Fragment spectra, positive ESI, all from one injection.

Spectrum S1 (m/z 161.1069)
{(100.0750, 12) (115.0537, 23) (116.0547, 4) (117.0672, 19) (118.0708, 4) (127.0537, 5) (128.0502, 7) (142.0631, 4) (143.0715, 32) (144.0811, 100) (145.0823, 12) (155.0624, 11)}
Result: Likely Tryptamine, NCCc1c[nH]c2ccccc12 (C10H12N2, [M+H]+). Likely class: Indoles and derivatives. It comes off at 1.3 min.
Assigned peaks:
- 115.0537 C9H7+ loss of CH6N2
- 144.0811 C10H10N+ loss of NH3
Ranked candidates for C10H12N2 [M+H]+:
- Tryptamine, NCCc1c[nH]c2ccccc12 (0.83)
- none of these (0.17)

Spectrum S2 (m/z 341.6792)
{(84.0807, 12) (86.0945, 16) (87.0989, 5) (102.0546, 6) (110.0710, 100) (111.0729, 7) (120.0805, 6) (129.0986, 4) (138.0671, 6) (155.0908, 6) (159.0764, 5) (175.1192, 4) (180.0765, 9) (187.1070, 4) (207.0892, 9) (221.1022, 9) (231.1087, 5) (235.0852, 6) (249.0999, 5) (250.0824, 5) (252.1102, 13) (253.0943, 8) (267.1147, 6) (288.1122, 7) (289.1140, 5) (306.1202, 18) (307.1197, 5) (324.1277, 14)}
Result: Small ions: 120.0805 C8H10N+, 110.0710 C5H8N3+, 102.0546 C4H8NO2+, 84.0807 C5H10N+. It comes off at 2.2 min.

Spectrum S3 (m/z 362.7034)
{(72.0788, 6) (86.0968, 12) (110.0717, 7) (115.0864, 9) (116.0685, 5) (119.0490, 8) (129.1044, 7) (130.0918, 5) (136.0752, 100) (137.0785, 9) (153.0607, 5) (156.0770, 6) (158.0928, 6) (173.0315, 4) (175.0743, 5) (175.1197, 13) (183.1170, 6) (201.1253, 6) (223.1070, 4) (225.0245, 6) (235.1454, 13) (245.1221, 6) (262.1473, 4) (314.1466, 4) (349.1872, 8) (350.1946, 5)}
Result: Small ions: 156.0770 C6H10N3O2+, 115.0864 C5H11N2O+, 86.0968 C5H12N+. It comes off at 2.3 min.

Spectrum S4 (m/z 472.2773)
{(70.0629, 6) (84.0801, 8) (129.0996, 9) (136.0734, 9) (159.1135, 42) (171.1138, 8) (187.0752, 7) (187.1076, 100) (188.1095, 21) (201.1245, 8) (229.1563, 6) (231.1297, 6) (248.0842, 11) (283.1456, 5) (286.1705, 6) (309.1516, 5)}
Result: Best ion formula, uncertain: C21H38N5O7+. It comes off at 2.4 min.
Assigned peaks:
- 84.0801 C5H10N+
- 159.1135 C7H15N2O2+
- 187.0752 C12H11O2+
- 187.1076 C8H15N2O3+

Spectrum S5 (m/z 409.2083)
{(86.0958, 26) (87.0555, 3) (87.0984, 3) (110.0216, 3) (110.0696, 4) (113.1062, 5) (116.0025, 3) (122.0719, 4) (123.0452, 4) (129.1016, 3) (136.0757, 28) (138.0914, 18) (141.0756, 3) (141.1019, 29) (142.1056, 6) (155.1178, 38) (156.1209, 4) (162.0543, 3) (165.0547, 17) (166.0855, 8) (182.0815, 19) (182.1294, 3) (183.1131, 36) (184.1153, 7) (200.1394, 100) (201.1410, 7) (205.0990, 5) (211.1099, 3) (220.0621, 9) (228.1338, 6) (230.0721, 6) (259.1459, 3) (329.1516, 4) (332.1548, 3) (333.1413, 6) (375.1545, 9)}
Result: [M+H]+ of C19H28N4O6; a weak lead is Asn-Leu-Tyr, CC(C)CC(NC(=O)C(N)CC(N)=O)C(=O)NC(Cc1ccc(O)cc1)C(=O)O or something close to it. Likely class: Polypeptides. It comes off at 2.5 min.
Assigned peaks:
- 86.0958 C5H12N+
- 136.0757 C8H10NO+
- 138.0914 C8H12NO+
- 141.1019 C7H13N2O+
- 155.1178 C8H15N2O+
- 165.0547 C9H9O3+
- 166.0855 C9H12NO2+
- 182.0815 C9H12NO3+
- 183.1131 C9H15N2O2+
- 200.1394 C9H18N3O2+
- 228.1338 C10H18N3O3+ loss of C9H11NO3
Ranked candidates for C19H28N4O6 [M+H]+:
- Asn-Leu-Tyr, CC(C)CC(NC(=O)C(N)CC(N)=O)C(=O)NC(Cc1ccc(O)cc1)C(=O)O (0.42)
- Asn-Ile-Tyr, CCC(C)C(NC(=O)C(N)CC(N)=O)C(=O)NC(Cc1ccc(O)cc1)C(=O)O (0.10)
- none of these (0.48)

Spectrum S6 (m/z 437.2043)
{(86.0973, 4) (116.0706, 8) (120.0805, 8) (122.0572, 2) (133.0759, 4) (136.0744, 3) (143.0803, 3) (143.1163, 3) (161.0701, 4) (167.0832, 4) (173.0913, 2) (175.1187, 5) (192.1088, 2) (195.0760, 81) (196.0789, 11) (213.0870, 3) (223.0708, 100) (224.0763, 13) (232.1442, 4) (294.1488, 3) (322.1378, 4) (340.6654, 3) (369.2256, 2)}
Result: Best ion formula, uncertain: C20H29N4O7+. It comes off at 2.5 min.
Assigned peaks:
- 116.0706 C5H10NO2+
- 120.0805 C8H10N+
- 133.0759 C8H9N2+
- 161.0701 C9H9N2O+
- 175.1187 C6H15N4O2+
- 195.0760 C9H11N2O3+
- 223.0708 C10H11N2O4+

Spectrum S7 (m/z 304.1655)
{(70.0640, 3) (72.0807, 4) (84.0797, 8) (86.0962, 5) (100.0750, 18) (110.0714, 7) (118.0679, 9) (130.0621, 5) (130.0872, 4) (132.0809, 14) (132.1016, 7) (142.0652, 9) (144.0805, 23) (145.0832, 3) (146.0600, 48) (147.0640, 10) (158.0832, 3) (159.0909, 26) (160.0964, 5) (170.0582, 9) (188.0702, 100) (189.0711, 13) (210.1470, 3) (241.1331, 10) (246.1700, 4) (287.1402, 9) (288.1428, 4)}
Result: [M+H]+ of C16H21N3O3; a weak lead is Val-trp, CC(C)C(N)C(=O)NC(Cc1c[nH]c2ccccc12)C(=O)O or something close to it. Likely class: Carboxylic acids and derivatives. It comes off at 2.5 min.
Assigned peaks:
- 86.0962 C5H12N+
- 100.0750 C5H10NO+
- 110.0714 C5H8N3+ loss of C11H14O3
- 132.0809 C9H10N+ loss of C7H12N2O3
- 132.1016 C6H14NO2+ loss of C10H8N2O
- 142.0652 C10H8N+ loss of C6H14N2O3
- 144.0805 C10H10N+ loss of C6H12N2O3
- 146.0600 C9H8NO+ loss of C7H14N2O2
- 159.0909 C10H11N2+ loss of C6H11NO3
- 188.0702 C11H10NO2+ loss of C5H12N2O
- 241.1331 C15H17N2O+ loss of CH5NO2
Ranked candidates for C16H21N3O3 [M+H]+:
- Val-trp, CC(C)C(N)C(=O)NC(Cc1c[nH]c2ccccc12)C(=O)O (0.61)
- 2-(2-aminopentanoylamino)-3-(1H-indol-3-yl)propanoic acid, CCCC(N)C(=O)NC(Cc1c[nH]c2ccccc12)C(=O)O (0.07)
- tryptophylvaline, CC(C)C(NC(=O)C(N)Cc1c[nH]c2ccccc12)C(=O)O (0.04)
- none of these (0.28)

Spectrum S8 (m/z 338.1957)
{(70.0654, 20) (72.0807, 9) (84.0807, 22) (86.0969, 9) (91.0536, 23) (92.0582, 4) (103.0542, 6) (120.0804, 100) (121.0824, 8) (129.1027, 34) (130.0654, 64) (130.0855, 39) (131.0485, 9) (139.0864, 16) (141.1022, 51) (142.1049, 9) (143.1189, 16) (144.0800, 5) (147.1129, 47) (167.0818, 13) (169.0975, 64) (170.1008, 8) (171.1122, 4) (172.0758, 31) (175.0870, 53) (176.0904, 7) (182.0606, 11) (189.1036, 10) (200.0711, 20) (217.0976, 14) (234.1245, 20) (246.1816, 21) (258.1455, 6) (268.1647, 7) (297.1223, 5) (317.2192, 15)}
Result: Best ion formula, uncertain: C16H29NNaO5+. This ion alone may not settle the call. It comes off at 2.7 min.

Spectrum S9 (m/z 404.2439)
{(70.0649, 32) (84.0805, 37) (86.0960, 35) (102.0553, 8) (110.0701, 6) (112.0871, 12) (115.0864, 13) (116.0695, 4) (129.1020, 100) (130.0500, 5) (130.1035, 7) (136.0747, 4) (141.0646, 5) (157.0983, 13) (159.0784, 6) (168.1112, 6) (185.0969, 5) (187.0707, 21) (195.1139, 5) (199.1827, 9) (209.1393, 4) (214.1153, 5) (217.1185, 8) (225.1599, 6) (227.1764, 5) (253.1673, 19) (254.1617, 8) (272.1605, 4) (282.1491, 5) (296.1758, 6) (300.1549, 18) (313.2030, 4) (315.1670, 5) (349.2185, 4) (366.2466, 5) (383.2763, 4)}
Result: Small ions: 129.1020 C6H13N2O+, 115.0864 C5H11N2O+, 112.0871 C5H10N3+, 102.0553 C4H8NO2+, 86.0960 C5H12N+, 84.0805 C5H10N+, 70.0649 C4H8N+. It comes off at 2.8 min.

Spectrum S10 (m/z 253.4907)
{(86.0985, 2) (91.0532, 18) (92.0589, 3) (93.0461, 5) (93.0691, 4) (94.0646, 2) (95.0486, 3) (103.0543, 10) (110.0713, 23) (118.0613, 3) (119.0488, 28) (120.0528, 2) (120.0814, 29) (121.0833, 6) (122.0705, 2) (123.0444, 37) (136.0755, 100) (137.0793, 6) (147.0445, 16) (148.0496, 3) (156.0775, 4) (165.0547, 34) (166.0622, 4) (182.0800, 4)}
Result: No annotation. It comes off at 2.9 min.

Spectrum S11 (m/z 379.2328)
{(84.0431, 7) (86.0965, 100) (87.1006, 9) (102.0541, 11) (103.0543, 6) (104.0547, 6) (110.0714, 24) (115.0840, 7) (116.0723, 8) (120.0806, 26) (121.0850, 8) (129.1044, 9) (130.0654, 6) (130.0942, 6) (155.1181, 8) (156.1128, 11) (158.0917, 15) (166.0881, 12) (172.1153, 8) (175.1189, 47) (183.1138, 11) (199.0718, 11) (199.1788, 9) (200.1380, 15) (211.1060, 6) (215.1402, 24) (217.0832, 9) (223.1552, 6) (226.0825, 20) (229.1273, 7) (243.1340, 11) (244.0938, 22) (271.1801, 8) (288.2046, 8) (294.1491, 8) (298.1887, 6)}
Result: Small ions: 158.0917 C6H12N3O2+, 156.1128 C7H14N3O+, 155.1181 C8H15N2O+, 130.0654 C9H8N+, 120.0806 C8H10N+, 110.0714 C5H8N3+, 103.0543 C8H7+, 86.0965 C5H12N+. It comes off at 2.9 min.

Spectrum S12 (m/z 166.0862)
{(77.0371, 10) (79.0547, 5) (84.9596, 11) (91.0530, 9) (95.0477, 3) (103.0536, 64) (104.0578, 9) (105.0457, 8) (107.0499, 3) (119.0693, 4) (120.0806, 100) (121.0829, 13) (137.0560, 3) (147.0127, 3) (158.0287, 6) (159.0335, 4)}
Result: Likely Phenylalanine, NC(Cc1ccccc1)C(=O)O (C9H11NO2, [M+H]+). Likely class: Carboxylic acids and derivatives. This scan alone may not settle the call. It comes off at 2.9 min.
Assigned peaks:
- 79.0547 C6H7+ from *c1ccccc1
- 103.0536 C8H7+ loss of CH5NO2
- 120.0806 C8H10N+ phenylalanine immonium
Ranked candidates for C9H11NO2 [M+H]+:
- Phenylalanine, NC(Cc1ccccc1)C(=O)O (0.85)
- none of these (0.15)

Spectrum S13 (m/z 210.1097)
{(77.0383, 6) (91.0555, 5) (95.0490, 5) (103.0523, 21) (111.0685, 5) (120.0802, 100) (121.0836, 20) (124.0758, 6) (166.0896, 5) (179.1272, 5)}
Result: Not annotated. It comes off at 3.0 min.

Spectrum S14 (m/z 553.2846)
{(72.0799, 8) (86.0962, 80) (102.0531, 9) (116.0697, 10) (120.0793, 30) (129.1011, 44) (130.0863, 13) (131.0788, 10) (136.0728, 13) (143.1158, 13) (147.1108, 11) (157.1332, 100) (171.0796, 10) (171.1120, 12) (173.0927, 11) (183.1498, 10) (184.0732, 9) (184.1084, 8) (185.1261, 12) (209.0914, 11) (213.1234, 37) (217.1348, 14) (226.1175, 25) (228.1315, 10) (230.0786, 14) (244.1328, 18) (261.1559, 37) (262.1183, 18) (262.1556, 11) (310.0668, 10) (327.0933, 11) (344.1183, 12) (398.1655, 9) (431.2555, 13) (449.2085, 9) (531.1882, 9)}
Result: Small ions: 157.1332 C8H17N2O+, 130.0863 C6H12NO2+, 86.0962 C5H12N+. It comes off at 3.1 min.

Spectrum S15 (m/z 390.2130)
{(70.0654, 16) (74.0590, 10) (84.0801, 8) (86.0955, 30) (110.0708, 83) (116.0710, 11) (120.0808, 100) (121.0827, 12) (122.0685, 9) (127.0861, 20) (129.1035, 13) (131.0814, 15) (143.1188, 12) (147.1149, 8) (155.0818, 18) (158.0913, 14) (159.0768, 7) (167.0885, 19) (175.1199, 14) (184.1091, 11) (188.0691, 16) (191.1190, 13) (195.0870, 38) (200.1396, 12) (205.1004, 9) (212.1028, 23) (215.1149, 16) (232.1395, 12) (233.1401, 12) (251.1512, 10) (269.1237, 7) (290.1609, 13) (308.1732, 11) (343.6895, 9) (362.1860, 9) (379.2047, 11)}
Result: Small ions: 159.0768 C6H11N2O3+, 155.0818 C7H11N2O2+, 131.0814 C5H11N2O2+, 120.0808 C8H10N+, 116.0710 C5H10NO2+, 110.0708 C5H8N3+, 84.0801 C5H10N+, 70.0654 C4H8N+. It comes off at 3.3 min.

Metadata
Sample origin: Acinonyx jubatus
Instrument: maXis
Treatment: diet transition phase 3
Method: C18 UHPLC, maXis Q-TOF, positive mode
Material: feces
Extract: 50% methanol
Dataset: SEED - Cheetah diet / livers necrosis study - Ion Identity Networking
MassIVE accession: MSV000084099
